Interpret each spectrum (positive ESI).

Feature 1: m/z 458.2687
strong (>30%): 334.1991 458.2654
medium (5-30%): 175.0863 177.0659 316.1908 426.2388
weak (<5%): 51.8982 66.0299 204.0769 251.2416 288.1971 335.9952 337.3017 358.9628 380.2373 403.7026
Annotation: Best ion formula, uncertain: C25H36N3O5+. Retention 1876 s.
Peak assignments: 175.0863 C10H11N2O+; 177.0659 C9H9N2O2+; 204.0769 C10H10N3O2+; 288.1971 C18H26NO2+; 316.1908 C19H26NO3+; 426.2388 C24H32N3O4+; 458.2654 precursor

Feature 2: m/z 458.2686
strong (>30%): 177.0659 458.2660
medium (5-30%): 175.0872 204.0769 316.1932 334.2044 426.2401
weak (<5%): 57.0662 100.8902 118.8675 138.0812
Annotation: Best ion formula, uncertain: C25H36N3O5+. Retention 1877 s.
Peak assignments: 175.0872 C10H11N2O+; 177.0659 C9H9N2O2+; 204.0769 C10H10N3O2+; 316.1932 C19H26NO3+; 334.2044 C22H26N2O+•; 426.2401 C24H32N3O4+; 458.2660 precursor

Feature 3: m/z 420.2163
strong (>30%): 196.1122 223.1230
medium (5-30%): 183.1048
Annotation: Formula candidates: C21H30N3O6+ (score 0.12, explains 100%). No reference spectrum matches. Retention 1877 s.

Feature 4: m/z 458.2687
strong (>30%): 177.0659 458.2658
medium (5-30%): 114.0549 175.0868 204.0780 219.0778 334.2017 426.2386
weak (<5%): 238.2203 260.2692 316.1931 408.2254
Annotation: Best ion formula, uncertain: C25H36N3O5+. Retention 1879 s.
Peak assignments: 114.0549 C5H8NO2+; 175.0868 C10H11N2O+; 177.0659 C9H9N2O2+; 204.0780 C10H10N3O2+; 219.0778 C11H11N2O3+; 316.1931 C19H26NO3+; 334.2017 C19H28NO4+; 426.2386 C24H32N3O4+; 458.2658 precursor

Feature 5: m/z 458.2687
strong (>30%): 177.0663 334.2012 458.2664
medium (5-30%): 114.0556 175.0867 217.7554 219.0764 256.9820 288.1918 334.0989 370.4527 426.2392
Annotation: Best ion formula, uncertain: C25H36N3O5+. Retention 1880 s.
Peak assignments: 114.0556 C5H8NO2+; 175.0867 C10H11N2O+; 177.0663 C9H9N2O2+; 219.0764 C11H11N2O3+; 288.1918 C13H26N3O4+; 334.2012 C19H28NO4+; 426.2392 C24H32N3O4+; 458.2664 precursor

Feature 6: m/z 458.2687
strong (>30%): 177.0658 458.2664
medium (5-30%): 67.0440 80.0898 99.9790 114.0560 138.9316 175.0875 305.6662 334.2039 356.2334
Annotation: Best ion formula, uncertain: C25H36N3O5+. This scan alone may not settle the call. Retention 1882 s.
Peak assignments: 114.0560 C5H8NO2+; 175.0875 C10H11N2O+; 177.0658 C9H9N2O2+; 334.2039 C19H28NO4+; 356.2334 C21H30N3O2+; 458.2664 precursor

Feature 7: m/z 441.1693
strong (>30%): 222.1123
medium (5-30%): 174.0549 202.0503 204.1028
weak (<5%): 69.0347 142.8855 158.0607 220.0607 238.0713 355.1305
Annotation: Best ion formula, uncertain: C23H25N2O7+. Retention 1885 s.
Peak assignments: 174.0549 C10H8NO2+; 202.0503 C11H8NO3+; 204.1028 C12H14NO2+; 220.0607 C11H10NO4+; 222.1123 C12H16NO3+; 238.0713 C11H12NO5+

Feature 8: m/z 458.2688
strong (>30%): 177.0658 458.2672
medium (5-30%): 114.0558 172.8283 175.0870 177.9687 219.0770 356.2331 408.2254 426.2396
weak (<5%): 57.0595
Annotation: Best ion formula, uncertain: C25H36N3O5+. This scan alone may not settle the call. Retention 1885 s.
Peak assignments: 114.0558 C5H8NO2+; 175.0870 C10H11N2O+; 177.0658 C9H9N2O2+; 219.0770 C11H11N2O3+; 356.2331 C21H30N3O2+; 426.2396 C24H32N3O4+; 458.2672 precursor

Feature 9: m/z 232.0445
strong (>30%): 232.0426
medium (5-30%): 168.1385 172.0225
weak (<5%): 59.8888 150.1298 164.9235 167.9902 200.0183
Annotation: Mass differences fit CH4O to 200.0183, C2H4O2 to 172.0225. Formula: undetermined. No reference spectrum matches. Retention 1886 s.

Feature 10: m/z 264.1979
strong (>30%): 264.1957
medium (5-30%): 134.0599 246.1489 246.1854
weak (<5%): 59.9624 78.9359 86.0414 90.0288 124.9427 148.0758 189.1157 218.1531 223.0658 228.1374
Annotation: C16H26NO2+; most likely C16H25NO2 as [M+H]+. No structure assigned. Retention 1887 s.
Peak assignments: 134.0599 C8H8NO+; 148.0758 C9H10NO+; 246.1854 C16H24NO+; 264.1957 precursor
Ranked candidates for C16H25NO2 [M+H]+: Fawcettimine, CC1CC2CC(=O)C3CCCN4CCCC23C4(O)C1: 0.06; Lycodoline, CC1CC2CC(=O)C3CCCN4CCCC2(O)C34C1: 0.04; other: 0.90

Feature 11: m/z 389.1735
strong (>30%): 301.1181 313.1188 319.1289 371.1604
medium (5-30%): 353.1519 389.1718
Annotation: Best ion formula, uncertain: C20H25N2O6+. Retention 1887 s.
Peak assignments: 301.1181 C16H17N2O4+; 313.1188 C17H17N2O4+; 319.1289 C16H19N2O5+; 353.1519 C20H21N2O4+; 371.1604 C20H23N2O5+; 389.1718 precursor

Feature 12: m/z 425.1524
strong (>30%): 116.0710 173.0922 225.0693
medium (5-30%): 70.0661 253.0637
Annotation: Small ions: 173.0922 C7H13N2O3+, 116.0710 C5H10NO2+, 70.0661 C4H8N+. Formula candidates: C18H25N4O6S+ (score 0.09, explains 88%). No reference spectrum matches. Retention 1887 s.

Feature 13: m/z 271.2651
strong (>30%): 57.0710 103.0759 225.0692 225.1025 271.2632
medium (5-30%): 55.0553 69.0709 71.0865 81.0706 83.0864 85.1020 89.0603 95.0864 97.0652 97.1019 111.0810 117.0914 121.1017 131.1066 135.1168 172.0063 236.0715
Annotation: C17H35O2+; most likely C17H34O2 as [M+H]+. No structure assigned. Likely class: Fatty Acyls. Retention 1888 s.
Peak assignments: 55.0553 C4H7+; 57.0710 C4H9+; 69.0709 C5H9+; 71.0865 C5H11+; 81.0706 C6H9+; 83.0864 C6H11+; 85.1020 C6H13+; 95.0864 C7H11+; 97.0652 C6H9O+; 97.1019 C7H13+; 103.0759 C5H11O2+; 111.0810 C7H11O+; 117.0914 C6H13O2+; 121.1017 C9H13+; 131.1066 C7H15O2+; 135.1168 C10H15+; 271.2632 precursor

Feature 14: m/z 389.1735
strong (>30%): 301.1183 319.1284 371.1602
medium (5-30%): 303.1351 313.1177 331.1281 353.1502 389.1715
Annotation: Best ion formula, uncertain: C20H25N2O6+. Retention 1888 s.
Peak assignments: 301.1183 C16H17N2O4+; 303.1351 C16H19N2O4+; 313.1177 C17H17N2O4+; 319.1284 C16H19N2O5+; 331.1281 C17H19N2O5+; 353.1502 C20H21N2O4+; 371.1602 C20H23N2O5+; 389.1715 precursor

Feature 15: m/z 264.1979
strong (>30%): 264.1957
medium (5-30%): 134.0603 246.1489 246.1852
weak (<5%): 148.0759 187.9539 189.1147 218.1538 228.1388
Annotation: C16H26NO2+; most likely C16H25NO2 as [M+H]+. No structure assigned. Retention 1888 s.

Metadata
Organism: Streptomyces coelicolor
Mass spectrometer: Diones UltiMate 3000
Preparation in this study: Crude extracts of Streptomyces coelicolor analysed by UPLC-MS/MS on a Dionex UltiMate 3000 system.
Dataset: Streptomyces data August 2019
Accession: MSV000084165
